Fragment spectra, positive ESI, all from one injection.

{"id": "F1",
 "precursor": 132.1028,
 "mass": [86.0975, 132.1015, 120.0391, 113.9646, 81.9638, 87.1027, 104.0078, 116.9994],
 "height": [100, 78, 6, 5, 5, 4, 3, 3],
 "assignment": ["C5H12N+", "precursor", "", "", "", "", "", ""]}
ID: Tentatively Leucine, CC(C)CC(N)C(=O)O or a related isomer (C6H13NO2, [M+H]+). (p = 0.61). Eluted at 511 s.
Chance of each structure for C6H13NO2 [M+H]+: 61% Leucine, CC(C)CC(N)C(=O)O; 7% Isoleucine, CCC(C)C(N)C(=O)O; 32% not listed

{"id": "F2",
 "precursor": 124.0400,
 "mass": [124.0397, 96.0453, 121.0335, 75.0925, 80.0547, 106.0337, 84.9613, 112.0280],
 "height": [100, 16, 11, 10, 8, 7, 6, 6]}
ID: Ion C6H6NO2+, likely [M+H]+ of C6H5NO2; structure open. Eluted at 592 s.

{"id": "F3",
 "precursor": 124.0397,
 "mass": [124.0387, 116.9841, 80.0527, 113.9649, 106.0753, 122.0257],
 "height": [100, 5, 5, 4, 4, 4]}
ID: The ion is C6H6NO2+. This scan alone may not settle the call. Eluted at 494 s.

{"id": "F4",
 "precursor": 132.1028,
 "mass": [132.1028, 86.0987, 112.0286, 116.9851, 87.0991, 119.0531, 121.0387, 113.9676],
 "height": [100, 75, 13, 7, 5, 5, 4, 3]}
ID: The ion is C6H14NO2+. This scan alone may not settle the call. Eluted at 439 s.

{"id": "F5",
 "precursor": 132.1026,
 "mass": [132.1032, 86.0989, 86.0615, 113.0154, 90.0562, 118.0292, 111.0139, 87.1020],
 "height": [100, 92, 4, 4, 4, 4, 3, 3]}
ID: The ion is C6H14NO2+. This scan alone may not settle the call. Eluted at 600 s.

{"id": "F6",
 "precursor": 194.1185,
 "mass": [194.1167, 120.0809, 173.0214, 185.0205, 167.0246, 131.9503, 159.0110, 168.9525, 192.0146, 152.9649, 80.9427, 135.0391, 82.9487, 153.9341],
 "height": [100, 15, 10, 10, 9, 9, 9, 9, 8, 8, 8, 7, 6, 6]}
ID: The ion is C11H16NO2+. This scan alone may not settle the call. Eluted at 488 s.

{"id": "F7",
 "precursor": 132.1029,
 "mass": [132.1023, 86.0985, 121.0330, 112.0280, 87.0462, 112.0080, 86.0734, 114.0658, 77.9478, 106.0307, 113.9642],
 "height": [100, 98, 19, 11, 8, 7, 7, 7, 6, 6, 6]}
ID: The ion is C6H14NO2+. This scan alone may not settle the call. Eluted at 466 s.

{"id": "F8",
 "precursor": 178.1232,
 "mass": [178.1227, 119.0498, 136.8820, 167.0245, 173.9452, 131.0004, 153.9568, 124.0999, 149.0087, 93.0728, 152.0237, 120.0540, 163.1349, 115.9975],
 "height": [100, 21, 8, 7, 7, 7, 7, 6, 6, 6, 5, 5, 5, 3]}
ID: The ion is C11H16NO+. This scan alone may not settle the call. Eluted at 600 s.

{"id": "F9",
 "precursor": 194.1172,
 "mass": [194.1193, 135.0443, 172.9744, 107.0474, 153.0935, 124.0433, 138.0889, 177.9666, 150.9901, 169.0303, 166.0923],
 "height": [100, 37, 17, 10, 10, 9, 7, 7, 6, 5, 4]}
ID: Best ion formula, uncertain: C11H16NO2+. Eluted at 588 s.

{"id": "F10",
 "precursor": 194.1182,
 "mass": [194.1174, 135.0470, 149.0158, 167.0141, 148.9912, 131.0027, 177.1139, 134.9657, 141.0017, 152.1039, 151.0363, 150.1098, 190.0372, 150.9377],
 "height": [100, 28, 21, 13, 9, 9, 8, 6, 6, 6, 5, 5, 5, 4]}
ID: Best ion formula, uncertain: C11H16NO2+. This scan alone may not settle the call. Eluted at 522 s.

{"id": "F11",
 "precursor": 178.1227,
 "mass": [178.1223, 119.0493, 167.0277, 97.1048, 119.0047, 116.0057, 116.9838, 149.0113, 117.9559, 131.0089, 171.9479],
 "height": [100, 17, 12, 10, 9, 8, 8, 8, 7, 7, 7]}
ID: The ion is C11H16NO+. This scan alone may not settle the call. Eluted at 500 s.

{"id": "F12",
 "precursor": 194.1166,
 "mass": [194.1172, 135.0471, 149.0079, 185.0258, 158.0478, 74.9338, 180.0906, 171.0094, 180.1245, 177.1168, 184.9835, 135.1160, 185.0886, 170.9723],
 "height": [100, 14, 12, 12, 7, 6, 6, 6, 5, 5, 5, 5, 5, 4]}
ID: Best ion formula, uncertain: C11H16NO2+. This scan alone may not settle the call. Eluted at 457 s.

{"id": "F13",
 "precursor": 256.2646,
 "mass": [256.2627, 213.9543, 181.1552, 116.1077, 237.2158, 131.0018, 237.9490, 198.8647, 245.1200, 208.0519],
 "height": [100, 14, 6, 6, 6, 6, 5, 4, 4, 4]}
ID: Best ion formula, uncertain: C16H34NO+. This scan alone may not settle the call. Eluted at 564 s.

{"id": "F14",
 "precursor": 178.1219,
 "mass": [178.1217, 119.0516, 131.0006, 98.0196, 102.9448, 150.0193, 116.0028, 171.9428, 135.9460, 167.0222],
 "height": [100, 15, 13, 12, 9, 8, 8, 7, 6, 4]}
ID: The ion is C11H16NO+. This scan alone may not settle the call. Eluted at 535 s.

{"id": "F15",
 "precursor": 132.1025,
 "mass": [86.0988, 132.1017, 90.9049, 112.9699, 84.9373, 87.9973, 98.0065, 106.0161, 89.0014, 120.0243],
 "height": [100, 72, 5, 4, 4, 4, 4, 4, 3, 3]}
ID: The ion is C6H14NO2+. This scan alone may not settle the call. Eluted at 570 s.

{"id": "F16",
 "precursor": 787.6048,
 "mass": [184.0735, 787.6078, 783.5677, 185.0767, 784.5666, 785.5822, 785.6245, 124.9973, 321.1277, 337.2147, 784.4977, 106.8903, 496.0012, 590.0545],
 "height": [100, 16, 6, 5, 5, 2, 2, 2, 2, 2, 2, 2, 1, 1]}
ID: The ion is C44H85NO8P+. What was isolated is the M+1 isotope of that ion. (p = 0.93). Eluted at 587 s.

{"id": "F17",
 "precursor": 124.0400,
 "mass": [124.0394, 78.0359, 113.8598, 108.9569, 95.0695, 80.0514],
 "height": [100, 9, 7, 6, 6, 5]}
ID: The ion is C6H6NO2+. This scan alone may not settle the call. Eluted at 461 s.

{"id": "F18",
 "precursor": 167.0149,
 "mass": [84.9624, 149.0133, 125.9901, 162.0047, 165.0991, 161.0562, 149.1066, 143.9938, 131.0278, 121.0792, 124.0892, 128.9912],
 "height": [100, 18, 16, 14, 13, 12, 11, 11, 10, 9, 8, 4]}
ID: Likely manganese adduct ion: MnC6H10NO+. (p = 0.63). Eluted at 455 s.

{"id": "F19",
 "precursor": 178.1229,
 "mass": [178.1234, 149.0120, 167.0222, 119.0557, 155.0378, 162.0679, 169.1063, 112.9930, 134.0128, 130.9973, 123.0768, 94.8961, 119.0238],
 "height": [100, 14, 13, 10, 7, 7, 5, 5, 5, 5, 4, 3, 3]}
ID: Best ion formula, uncertain: C11H16NO+. This scan alone may not settle the call. Eluted at 568 s.

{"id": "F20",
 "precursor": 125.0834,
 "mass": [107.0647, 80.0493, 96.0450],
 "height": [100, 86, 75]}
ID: Best ion formula, uncertain: C5H9N4+. This scan alone may not settle the call. Eluted at 560 s.

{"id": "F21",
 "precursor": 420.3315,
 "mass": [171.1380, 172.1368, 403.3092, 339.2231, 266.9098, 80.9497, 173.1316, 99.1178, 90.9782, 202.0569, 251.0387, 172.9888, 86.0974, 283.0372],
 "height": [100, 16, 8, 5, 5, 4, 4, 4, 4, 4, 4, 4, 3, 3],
 "assignment": ["C10H19O2+", "", "C22H43O6+", "", "", "", "", "", "", "", "", "", "", ""]}
ID: Tentatively Triethylene glycol bis(2-ethylhexanoate), CCCCC(CC)C(=O)OCCOCCOCCOC(=O)C(CC)CCCC or a related isomer (C22H42O6, [M+NH4]+). This scan alone may not settle the call. (p = 0.69). Eluted at 603 s.
Chance of each structure for C22H42O6 [M+NH4]+: 27% Triethylene glycol bis(2-ethylhexanoate), CCCCC(CC)C(=O)OCCOCCOCCOC(=O)C(CC)CCCC; 73% not listed

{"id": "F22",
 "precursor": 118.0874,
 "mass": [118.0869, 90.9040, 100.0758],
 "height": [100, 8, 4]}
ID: The ion is C5H12NO2+. This scan alone may not settle the call. Eluted at 452 s.

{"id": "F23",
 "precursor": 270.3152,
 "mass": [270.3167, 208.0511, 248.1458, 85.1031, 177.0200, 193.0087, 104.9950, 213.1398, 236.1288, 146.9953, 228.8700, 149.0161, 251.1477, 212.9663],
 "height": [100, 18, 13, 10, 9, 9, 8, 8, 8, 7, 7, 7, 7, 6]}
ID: Best ion formula, uncertain: C18H40N+. This scan alone may not settle the call. Eluted at 525 s.

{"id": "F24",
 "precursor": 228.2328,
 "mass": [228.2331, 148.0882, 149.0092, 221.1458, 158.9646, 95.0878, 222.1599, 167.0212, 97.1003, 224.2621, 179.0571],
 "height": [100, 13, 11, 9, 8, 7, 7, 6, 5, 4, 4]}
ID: Best ion formula, uncertain: C14H30NO+. This scan alone may not settle the call. Eluted at 583 s.

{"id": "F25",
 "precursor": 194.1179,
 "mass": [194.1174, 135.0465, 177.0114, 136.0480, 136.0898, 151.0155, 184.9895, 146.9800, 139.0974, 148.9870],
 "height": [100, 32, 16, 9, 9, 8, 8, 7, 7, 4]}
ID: The ion is C11H16NO2+. This scan alone may not settle the call. Eluted at 556 s.

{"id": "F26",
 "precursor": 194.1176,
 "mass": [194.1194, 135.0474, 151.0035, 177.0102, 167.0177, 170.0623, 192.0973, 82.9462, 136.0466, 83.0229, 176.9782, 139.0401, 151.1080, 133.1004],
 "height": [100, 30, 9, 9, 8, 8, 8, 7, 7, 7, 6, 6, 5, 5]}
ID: The ion is C11H16NO2+. This scan alone may not settle the call. Eluted at 427 s.

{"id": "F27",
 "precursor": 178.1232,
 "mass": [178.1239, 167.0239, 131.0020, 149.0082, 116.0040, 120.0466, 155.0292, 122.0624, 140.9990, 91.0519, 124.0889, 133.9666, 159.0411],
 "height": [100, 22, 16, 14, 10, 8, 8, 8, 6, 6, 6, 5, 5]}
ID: The ion is C11H16NO+. This scan alone may not settle the call. Eluted at 436 s.

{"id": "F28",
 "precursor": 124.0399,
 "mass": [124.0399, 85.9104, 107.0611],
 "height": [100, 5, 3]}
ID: The ion is C6H6NO2+. This scan alone may not settle the call. Eluted at 525 s.

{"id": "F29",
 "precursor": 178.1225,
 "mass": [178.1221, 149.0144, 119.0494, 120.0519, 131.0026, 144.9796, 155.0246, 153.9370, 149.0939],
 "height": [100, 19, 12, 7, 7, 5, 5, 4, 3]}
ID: The ion is C11H16NO+. This scan alone may not settle the call. Eluted at 468 s.

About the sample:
Mass spectrometer: maXis
Study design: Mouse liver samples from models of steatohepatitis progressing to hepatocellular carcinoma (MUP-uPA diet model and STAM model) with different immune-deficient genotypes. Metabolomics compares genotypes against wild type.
Run type: blank
Dataset: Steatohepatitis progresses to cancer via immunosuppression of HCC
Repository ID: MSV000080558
